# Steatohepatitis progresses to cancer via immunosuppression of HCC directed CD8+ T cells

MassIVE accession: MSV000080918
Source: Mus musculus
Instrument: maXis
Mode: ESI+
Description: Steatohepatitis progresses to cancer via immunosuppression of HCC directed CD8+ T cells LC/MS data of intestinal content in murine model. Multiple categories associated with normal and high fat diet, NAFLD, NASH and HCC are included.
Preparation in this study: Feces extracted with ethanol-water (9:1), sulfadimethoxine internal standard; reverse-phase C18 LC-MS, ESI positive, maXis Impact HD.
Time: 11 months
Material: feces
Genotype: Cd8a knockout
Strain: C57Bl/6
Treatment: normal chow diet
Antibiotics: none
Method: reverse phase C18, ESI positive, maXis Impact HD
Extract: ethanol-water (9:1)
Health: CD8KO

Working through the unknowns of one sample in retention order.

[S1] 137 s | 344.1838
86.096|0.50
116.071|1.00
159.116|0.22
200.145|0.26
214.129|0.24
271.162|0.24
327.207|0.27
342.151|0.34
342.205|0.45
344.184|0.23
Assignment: Best ion formula, uncertain: C15H26N3O6+. A better scan would help confirm this.

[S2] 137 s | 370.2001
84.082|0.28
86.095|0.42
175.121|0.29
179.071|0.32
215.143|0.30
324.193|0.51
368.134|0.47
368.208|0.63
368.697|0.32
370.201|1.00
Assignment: Neutral losses: CH2O2 to 324.193. Fragments with one fitting formula: 84.082 C5H10N+. No confident formula. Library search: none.

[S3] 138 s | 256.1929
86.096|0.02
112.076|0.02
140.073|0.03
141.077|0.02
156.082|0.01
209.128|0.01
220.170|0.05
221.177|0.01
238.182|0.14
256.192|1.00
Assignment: Best ion formula, uncertain: C14H26NO3+. (p = 0.78).
Peaks: 86.096 C5H12N+; 112.076 C6H10NO+; 140.073 C7H10NO2+; 220.170 C14H22NO+ (loss of 2 H2O); 238.182 C14H24NO2+ (loss of H2O); 256.192 C14H26NO3+ precursor

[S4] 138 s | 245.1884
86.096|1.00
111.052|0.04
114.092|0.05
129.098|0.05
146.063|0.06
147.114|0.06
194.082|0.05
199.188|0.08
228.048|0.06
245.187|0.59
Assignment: C12H25N2O3+; most likely C12H24N2O3 as [M+H]+. No structure assigned. Class: Carboxylic acids and derivatives. (p = 0.83).
Peaks: 86.096 C5H12N+; 114.092 C6H12NO+; 147.114 C6H15N2O2+ (loss of C6H10O); 245.187 C12H25N2O3+ precursor

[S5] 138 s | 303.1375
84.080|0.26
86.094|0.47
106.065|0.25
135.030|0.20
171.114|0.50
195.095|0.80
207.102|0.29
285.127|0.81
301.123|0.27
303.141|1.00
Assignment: Neutral losses: H2O to 285.127. Fragments with one fitting formula: 84.080 C5H10N+. No confident formula. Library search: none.

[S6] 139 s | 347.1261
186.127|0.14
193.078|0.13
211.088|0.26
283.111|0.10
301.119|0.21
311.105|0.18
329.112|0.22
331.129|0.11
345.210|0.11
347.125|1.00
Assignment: Tentatively Nifedipine, COC(=O)C1=C(C)NC(C)=C(C(=O)OC)C1c1ccccc1[N+](=O)[O-] (C17H18N2O6, [M+H]+). (p = 0.58).
Structure candidates for C17H18N2O6 [M+H]+, most likely first: Nifedipine, COC(=O)C1=C(C)NC(C)=C(C(=O)OC)C1c1ccccc1[N+](=O)[O-]: 0.58; not listed: 0.42
Peaks: 193.078 C13H9N2+; 211.088 C13H11N2O+; 283.111 C16H15N2O3+ (loss of CH2O2 + H2O); 301.119 C16H17N2O4+ (loss of CH2O2); 311.105 C17H15N2O4+ (loss of 2 H2O); 329.112 C17H17N2O5+ (loss of H2O); 347.125 C17H19N2O6+ precursor

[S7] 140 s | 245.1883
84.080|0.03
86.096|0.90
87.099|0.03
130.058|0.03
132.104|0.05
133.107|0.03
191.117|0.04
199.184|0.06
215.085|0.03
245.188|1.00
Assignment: [M+H]+ of C12H24N2O3; a weak lead is Leucylleucine, CC(C)CC(N)C(=O)NC(CC(C)C)C(=O)O or something close to it. Class: Carboxylic acids and derivatives. (p = 0.64).
Structure candidates for C12H24N2O3 [M+H]+, most likely first: Leucylleucine, CC(C)CC(N)C(=O)NC(CC(C)C)C(=O)O: 0.43; H-Leu-Ile-OH, CCC(C)C(NC(=O)C(N)CC(C)C)C(=O)O: 0.07; H-Ile-Leu-OH, CCC(C)C(N)C(=O)NC(CC(C)C)C(=O)O: 0.04; not listed: 0.46
Peaks: 86.096 C5H12N+; 132.104 C6H14NO2+; 245.188 C12H25N2O3+ precursor

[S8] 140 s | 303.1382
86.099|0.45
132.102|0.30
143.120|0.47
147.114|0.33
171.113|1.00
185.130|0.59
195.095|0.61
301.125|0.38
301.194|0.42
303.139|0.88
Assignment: Fragments with one fitting formula: 86.099 C5H12N+. Formula candidates: C13H23N2O4S+ (score 0.35, explains 86%). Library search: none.

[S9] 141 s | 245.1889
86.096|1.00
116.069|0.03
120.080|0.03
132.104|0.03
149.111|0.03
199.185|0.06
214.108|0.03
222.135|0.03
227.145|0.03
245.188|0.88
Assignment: C12H25N2O3+; most likely C12H24N2O3 as [M+H]+. No structure assigned. Class: Carboxylic acids and derivatives. A better scan would help confirm this. (p = 0.85).
Structure candidates for C12H24N2O3 [M+H]+, most likely first: Leucylleucine, CC(C)CC(N)C(=O)NC(CC(C)C)C(=O)O: 0.21; H-Leu-Ile-OH, CCC(C)C(NC(=O)C(N)CC(C)C)C(=O)O: 0.08; not listed: 0.71
Peaks: 86.096 C5H12N+; 245.188 C12H25N2O3+ precursor

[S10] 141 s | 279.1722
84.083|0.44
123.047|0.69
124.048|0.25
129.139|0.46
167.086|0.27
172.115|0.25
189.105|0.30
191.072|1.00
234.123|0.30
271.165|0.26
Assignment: Best ion formula, uncertain: C15H23N2O3+. A better scan would help confirm this.

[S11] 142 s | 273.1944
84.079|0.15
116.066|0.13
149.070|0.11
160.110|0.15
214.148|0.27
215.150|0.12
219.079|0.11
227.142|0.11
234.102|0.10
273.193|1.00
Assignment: Composition C12H25N4O3+; not identified further. A better scan would help confirm this.

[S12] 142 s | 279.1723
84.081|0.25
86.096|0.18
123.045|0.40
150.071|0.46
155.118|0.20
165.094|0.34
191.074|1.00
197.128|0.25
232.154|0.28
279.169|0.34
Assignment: Best ion formula, uncertain: C15H23N2O3+. A better scan would help confirm this.

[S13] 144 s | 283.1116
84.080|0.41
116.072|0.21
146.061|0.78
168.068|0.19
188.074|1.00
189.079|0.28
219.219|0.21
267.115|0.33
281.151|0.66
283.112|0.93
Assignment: Best ion formula, uncertain: C16H15N2O3+. A better scan would help confirm this.

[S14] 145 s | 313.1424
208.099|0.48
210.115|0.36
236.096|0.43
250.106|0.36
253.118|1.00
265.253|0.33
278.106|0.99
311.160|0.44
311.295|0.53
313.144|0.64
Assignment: Best ion formula, uncertain: C14H21N2O6+. (p = 0.80).
Peaks: 208.099 C11H14NO3+; 210.115 C11H16NO3+; 250.106 C13H16NO4+ (loss of CH5NO2); 253.118 C12H17N2O4+ (loss of C2H4O2); 278.106 C14H16NO5+ (loss of H2O + NH3); 313.144 C14H21N2O6+ precursor

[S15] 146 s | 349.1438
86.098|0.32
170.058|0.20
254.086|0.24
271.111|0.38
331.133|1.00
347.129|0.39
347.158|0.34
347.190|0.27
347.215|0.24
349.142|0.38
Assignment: Best ion formula, uncertain: C17H21N2O6+. A better scan would help confirm this. (p = 0.73).
Peaks: 86.098 C5H12N+; 271.111 C15H15N2O3+ (loss of C2H6O3); 331.133 C17H19N2O5+ (loss of H2O); 349.142 C17H21N2O6+ precursor
